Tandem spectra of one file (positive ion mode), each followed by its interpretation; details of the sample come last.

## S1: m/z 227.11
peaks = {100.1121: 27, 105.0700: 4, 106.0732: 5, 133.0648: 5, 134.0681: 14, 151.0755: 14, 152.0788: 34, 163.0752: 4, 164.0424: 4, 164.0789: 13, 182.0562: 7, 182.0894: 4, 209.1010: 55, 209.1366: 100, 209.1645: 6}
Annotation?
No formula scored well. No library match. Eluted at 82 s.

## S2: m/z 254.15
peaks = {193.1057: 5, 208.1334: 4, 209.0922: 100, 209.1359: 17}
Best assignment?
No formula scored well. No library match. Eluted at 87 s.

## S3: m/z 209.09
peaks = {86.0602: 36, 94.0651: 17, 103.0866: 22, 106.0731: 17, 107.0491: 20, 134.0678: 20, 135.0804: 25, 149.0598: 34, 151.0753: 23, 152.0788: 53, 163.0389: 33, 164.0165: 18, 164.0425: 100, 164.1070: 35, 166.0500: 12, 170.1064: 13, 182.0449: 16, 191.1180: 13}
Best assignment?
Small ions: 103.0866 C4H11N2O+, 94.0651 C6H8N+, 86.0602 C4H8NO+. No formula scored well. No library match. Eluted at 96 s.

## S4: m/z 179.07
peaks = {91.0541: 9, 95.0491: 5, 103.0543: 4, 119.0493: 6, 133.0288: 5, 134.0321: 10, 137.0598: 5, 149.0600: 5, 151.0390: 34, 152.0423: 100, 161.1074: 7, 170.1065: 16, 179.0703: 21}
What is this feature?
Small ions: 91.0541 C7H7+. No formula scored well. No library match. Eluted at 105 s.

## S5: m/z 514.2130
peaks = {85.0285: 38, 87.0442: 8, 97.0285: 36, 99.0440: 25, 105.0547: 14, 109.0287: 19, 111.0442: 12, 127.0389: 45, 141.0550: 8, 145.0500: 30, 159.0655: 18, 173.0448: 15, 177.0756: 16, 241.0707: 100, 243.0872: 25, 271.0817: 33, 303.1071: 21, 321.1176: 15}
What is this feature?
Small ions: 141.0550 C7H9O3+, 109.0287 C6H5O2+, 105.0547 C4H9O3+, 87.0442 C4H7O2+, 85.0285 C4H5O2+. No formula scored well. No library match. Eluted at 106 s.

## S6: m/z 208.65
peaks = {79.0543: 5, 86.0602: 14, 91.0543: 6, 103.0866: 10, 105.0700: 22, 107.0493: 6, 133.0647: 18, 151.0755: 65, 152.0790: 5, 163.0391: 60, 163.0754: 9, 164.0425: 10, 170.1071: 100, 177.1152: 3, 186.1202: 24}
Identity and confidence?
No formula scored well. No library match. Eluted at 112 s.

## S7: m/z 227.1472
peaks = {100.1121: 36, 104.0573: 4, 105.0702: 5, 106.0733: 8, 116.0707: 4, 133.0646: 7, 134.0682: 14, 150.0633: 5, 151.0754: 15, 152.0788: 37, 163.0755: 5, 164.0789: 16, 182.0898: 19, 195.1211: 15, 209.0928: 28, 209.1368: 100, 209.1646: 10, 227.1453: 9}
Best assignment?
The ion is C12H20NO3+. The selected precursor is its M+1 isotope peak. Eluted at 114 s.

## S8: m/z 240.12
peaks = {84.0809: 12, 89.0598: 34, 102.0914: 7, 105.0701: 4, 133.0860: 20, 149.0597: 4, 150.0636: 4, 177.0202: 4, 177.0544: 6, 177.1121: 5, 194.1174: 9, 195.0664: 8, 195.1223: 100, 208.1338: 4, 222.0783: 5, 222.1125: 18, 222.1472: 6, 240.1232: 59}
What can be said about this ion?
Small ions: 89.0598 C4H9O2+, 84.0809 C5H10N+. Often a marker: 89.0598 (polyethylene glycol unit); isomers are possible. No formula scored well. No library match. Eluted at 115 s.

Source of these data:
Source given for the study: environmental samples
Mass spectrometer: Q Exactive
Preparation in this study: Dissolved organic matter extracted by solid phase extraction (PPL); untargeted LC-MS/MS on a Q Exactive.
Setting: coral reef incubation experiment
Material: coral reef dissolved organic matter (PPL extract)
Extract: solid phase extraction PPL
Project: Coral reef DOM - REACTOME Hawaii 2017
Accession: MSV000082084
